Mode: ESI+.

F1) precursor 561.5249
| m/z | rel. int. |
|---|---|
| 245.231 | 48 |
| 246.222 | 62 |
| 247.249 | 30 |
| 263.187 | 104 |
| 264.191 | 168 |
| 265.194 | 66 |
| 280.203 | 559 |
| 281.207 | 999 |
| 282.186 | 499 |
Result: Tentative composition C36H67N2O2+. The selected precursor is its M+2 isotope peak. Eluted at 21.2 min.

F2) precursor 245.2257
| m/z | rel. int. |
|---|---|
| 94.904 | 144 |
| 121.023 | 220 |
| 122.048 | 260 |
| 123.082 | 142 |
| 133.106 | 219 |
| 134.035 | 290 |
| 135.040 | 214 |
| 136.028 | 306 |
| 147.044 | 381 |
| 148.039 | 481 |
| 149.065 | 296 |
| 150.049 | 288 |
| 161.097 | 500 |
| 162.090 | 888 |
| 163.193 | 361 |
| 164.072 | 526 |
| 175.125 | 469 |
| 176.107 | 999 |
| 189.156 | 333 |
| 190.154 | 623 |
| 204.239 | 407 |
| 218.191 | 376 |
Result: Tentative composition C18H29+. This ion alone may not settle the call. Some main peaks are unassigned, so the spectrum may be mixed. Eluted at 21.1 min.

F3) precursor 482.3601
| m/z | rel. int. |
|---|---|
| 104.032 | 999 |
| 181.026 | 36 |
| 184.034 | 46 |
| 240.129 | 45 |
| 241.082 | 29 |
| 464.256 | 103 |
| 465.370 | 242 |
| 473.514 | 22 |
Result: Ion formula C24H53NO6P+; adduct and structure open. This scan alone may not settle the call. Some main peaks are unassigned, so the spectrum may be mixed. Eluted at 21.0 min.

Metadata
Sample origin: Homo sapiens
Acquired on: LTQ Orbitrap Velos
Sample: material: Calu-3 2B4 cells; treatment: MERS-CoV expressing RFP infection; time: 12 hours; method: lipidomics, positive mode
Dataset: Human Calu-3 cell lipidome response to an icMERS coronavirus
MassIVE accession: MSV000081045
